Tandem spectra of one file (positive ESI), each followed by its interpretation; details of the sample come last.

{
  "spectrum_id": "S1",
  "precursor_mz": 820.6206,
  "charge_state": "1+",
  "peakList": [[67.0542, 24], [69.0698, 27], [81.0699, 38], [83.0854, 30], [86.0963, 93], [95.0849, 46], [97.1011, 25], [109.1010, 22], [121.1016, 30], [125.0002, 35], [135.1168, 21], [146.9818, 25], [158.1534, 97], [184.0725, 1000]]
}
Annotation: Ion C48H87NO7P+, likely [M+H]+ of C48H86NO7P; structure open. Class: Glycerophospholipids. Confidence 0.88. Retention 1193 s. CE 30.
Peaks: 86.0963 C5H12N+; 95.0849 C7H11+; 158.1534 C9H20NO+; 184.0725 C5H15NO4P+

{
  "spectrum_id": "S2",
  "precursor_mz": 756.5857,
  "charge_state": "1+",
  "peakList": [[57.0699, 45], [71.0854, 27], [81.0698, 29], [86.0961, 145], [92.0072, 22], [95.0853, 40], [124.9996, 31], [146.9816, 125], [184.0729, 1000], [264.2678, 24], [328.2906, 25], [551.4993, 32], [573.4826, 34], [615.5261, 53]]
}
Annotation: Ion formula probably C43H83NO7P+. The spectrum may be mixed. Retention 1202 s. CE 30.
Peaks: 57.0699 C4H9+; 86.0961 C5H12N+; 184.0729 C5H15NO4P+

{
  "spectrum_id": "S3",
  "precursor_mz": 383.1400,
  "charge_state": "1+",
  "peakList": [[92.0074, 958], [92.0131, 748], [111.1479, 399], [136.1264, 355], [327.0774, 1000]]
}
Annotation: Tentatively (4-tert-butylphenyl) diphenyl phosphate, CC(C)(C)c1ccc(OP(=O)(Oc2ccccc2)Oc2ccccc2)cc1 (C22H23O4P, [M+H]+). Much of the strong signal is not assigned to this ion. Retention 1194 s. CE 30.

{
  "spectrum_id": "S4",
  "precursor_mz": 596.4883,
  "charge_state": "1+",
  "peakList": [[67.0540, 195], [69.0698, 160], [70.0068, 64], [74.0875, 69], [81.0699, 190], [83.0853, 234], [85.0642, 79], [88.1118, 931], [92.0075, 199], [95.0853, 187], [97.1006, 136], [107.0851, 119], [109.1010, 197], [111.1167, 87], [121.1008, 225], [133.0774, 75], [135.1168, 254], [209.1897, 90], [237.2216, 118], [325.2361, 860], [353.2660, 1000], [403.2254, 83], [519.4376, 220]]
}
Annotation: The ion is C35H66NO6+. Class: Glycerolipids. Confidence 0.99. Retention 1186 s. CE 30.
Peaks: 67.0540 C5H7+; 69.0698 C5H9+; 81.0699 C6H9+; 83.0853 C6H11+; 85.0642 C5H9O+; 95.0853 C7H11+; 97.1006 C7H13+; 107.0851 C8H11+; 109.1010 C8H13+; 111.1167 C8H15+; 121.1008 C9H13+; 135.1168 C10H15+; 209.1897 C14H25O+; 237.2216 C16H29O+; 325.2361 C19H33O4+

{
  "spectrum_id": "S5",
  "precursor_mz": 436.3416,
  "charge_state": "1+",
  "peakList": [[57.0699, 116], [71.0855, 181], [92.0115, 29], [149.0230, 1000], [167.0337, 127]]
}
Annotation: Ion C26H46NO4+, likely [M+NH4]+ of C26H42O4; structure open. Confidence 0.93. Retention 1186 s. CE 30.
Possible structures for C26H42O4 [M+NH4]+ (probability): Dinonyl phthalate, CCCCCCCCCOC(=O)c1ccccc1C(=O)OCCCCCCCCC: 0.11; Octyl decyl phthalate, CCCCCCCCCCOC(=O)c1ccccc1C(=O)OCCCCCCCC: 0.05; 1-O-heptyl 2-O-undecyl benzene-1,2-dicarboxylate, CCCCCCCCCCCOC(=O)c1ccccc1C(=O)OCCCCCCC: 0.04; bis(2-ethylheptyl) benzene-1,2-dicarboxylate, CCCCCC(CC)COC(=O)c1ccccc1C(=O)OCC(CC)CCCCC: 0.03; none of these: 0.77
Peaks: 57.0699 C4H9+; 71.0855 C5H11+; 149.0230 C8H5O3+; 167.0337 C8H7O4+

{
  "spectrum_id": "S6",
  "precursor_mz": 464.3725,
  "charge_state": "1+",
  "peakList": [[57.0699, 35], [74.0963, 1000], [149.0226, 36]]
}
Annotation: Ion formula probably C28H50NO4+. Confidence 0.78. Retention 1196 s. CE 30.
Peaks: 74.0963 C4H12N+

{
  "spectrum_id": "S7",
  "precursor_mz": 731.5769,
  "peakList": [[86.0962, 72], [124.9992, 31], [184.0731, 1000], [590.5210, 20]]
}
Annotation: Ion formula probably C41H81NO7P+. The spectrum may be mixed. Retention 1205 s. CE 30.

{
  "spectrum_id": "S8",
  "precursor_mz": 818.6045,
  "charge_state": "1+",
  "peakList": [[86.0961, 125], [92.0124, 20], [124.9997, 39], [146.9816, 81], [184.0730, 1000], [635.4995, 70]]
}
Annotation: Ion C48H85NO7P+, likely [M+H]+ of C48H84NO7P; structure open. Class: Glycerophospholipids. Confidence 0.88. Retention 1184 s. CE 30.
Peaks: 86.0961 C5H12N+; 184.0730 C5H15NO4P+; 635.4995 C35H72O7P+

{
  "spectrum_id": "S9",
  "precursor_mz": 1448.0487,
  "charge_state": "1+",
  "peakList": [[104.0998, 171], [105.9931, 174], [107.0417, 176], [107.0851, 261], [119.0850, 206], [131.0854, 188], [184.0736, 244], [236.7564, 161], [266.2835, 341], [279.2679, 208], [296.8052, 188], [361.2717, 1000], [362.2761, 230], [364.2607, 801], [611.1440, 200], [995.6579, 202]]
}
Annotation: Likely the lipid PE O-36:5 (C41H74NO7P, [2M+H]+). Another ion of the same compound would help confirm this. Confidence 0.90. Retention 1198 s. CE 30.
Peaks: 107.0851 C8H11+; 119.0850 C9H11+; 131.0854 C10H11+; 184.0736 C5H15NO4P+; 266.2835 C18H36N+; 279.2679 C19H35O+; 361.2717 C23H37O3+; 364.2607 C18H39NO4P+

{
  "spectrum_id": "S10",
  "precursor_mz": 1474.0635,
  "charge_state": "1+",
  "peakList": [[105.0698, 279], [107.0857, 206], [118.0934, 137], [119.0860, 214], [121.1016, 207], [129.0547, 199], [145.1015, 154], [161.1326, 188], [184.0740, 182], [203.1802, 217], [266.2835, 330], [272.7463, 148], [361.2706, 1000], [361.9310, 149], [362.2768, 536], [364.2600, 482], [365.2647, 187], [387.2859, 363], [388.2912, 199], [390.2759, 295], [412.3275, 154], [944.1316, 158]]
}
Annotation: Fragments with one fitting formula: 161.1326 C12H17+, 129.0547 C6H9O3+, 107.0857 C8H11+, 105.0698 C8H9+. Formula: undetermined. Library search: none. Retention 1198 s. CE 30.

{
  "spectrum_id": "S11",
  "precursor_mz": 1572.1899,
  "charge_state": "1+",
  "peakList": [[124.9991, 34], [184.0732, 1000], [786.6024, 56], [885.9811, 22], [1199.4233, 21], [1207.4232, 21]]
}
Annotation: Likely the lipid PC 36:2 (C44H84NO8P, [2M+H]+). Another ion of the same compound would help confirm this. Confidence 0.73. Retention 1204 s. CE 30.
Peaks: 184.0732 C5H15NO4P+

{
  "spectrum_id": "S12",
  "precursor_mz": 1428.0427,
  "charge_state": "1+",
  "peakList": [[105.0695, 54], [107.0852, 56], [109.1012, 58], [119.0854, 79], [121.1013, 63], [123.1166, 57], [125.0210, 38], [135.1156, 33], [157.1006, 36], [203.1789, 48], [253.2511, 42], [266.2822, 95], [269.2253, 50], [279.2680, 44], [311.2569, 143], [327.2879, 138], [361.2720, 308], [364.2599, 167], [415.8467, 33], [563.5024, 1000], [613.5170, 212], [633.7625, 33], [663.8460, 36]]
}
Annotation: Fragments with one fitting formula: 123.1166 C9H15+, 121.1013 C9H13+, 119.0854 C9H11+, 109.1012 C8H13+, 107.0852 C8H11+, 105.0695 C8H9+. Formula: undetermined. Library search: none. Retention 1196 s. CE 30.

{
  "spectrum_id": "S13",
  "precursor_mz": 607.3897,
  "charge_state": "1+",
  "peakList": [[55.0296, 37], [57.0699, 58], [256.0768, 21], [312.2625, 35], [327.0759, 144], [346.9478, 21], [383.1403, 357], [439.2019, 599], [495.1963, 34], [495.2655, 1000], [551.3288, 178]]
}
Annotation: Ion C38H56O4P+, likely [M+H]+ of C38H55O4P; structure open. Class: Organic phosphoric acids and derivatives. Confidence 0.87. Retention 1192 s. CE 30.
Possible structures for C38H55O4P [M+H]+ (probability): CC(C)(C)c1ccc(OP(=O)(Oc2ccc(C(C)(C)C)cc2C(C)(C)C)Oc2ccc(C(C)(C)C)cc2C(C)(C)C)cc1 (in silico): 0.16; (2-tert-butylphenyl) bis(2,4-ditert-butylphenyl) phosphate, CC(C)(C)c1ccc(OP(=O)(Oc2ccccc2C(C)(C)C)Oc2ccc(C(C)(C)C)cc2C(C)(C)C)c(C(C)(C)C)c1: 0.04; none of these: 0.80
Peaks: 57.0699 C4H9+; 383.1403 C22H24O4P+; 439.2019 C26H32O4P+; 495.2655 C30H40O4P+; 551.3288 C34H48O4P+ (C4H8 lost)

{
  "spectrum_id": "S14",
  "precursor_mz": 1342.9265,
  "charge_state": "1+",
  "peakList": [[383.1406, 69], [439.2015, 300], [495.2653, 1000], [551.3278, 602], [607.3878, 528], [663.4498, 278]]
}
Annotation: The ion is C84H130NO8P2+. Another ion of the same compound would help confirm this. Much of the strong signal is not assigned to this ion. Retention 1192 s. CE 30.

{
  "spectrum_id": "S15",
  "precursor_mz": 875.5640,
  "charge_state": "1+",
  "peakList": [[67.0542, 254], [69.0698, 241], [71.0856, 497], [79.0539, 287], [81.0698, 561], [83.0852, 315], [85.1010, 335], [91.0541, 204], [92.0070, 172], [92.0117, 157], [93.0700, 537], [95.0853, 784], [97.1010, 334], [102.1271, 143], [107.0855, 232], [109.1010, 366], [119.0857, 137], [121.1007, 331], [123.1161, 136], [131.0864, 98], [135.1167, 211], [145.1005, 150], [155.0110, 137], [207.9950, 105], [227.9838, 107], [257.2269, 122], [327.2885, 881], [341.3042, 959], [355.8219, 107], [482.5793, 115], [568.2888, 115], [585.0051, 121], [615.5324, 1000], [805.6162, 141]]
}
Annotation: Likely the lipid PI 37:3 (C46H83O13P, [M+H]+). Confidence 0.86. Retention 1188 s. CE 30.
Peaks: 67.0542 C5H7+; 69.0698 C5H9+; 71.0856 C5H11+; 79.0539 C6H7+; 81.0698 C6H9+; 83.0852 C6H11+; 85.1010 C6H13+; 91.0541 C7H7+; 93.0700 C7H9+; 95.0853 C7H11+; 97.1010 C7H13+; 107.0855 C8H11+; 109.1010 C8H13+; 119.0857 C9H11+; 121.1007 C9H13+; 123.1161 C9H15+; 135.1167 C10H15+; 145.1005 C11H13+; 155.0110 C3H8O5P+; 327.2885 C20H39O3+; 341.3042 C21H41O3+; 615.5324 C40H71O4+

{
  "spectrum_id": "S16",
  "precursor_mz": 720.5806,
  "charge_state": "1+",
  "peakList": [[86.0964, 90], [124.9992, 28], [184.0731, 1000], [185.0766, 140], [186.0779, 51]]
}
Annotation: Likely the lipid PC O-32:1 (C40H80NO7P, [M+H]+). The selected precursor is its M+2 isotope peak. Confidence 0.83. The spectrum may be mixed. Retention 1186 s. CE 30.

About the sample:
Species: Mus musculus
Mass spectrometer: Thermo Q Exactive Orbitrap
Preparation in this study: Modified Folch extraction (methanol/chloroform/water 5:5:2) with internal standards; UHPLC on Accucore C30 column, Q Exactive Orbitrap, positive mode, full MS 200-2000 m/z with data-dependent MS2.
Dose: 100 uM
Time: 96 h
Strain: 3T3-L1
Genotype: wild type
Material: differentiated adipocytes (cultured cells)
Treatment: odd-chain fatty acid mix (FA 15:0, FA 17:0)
Study: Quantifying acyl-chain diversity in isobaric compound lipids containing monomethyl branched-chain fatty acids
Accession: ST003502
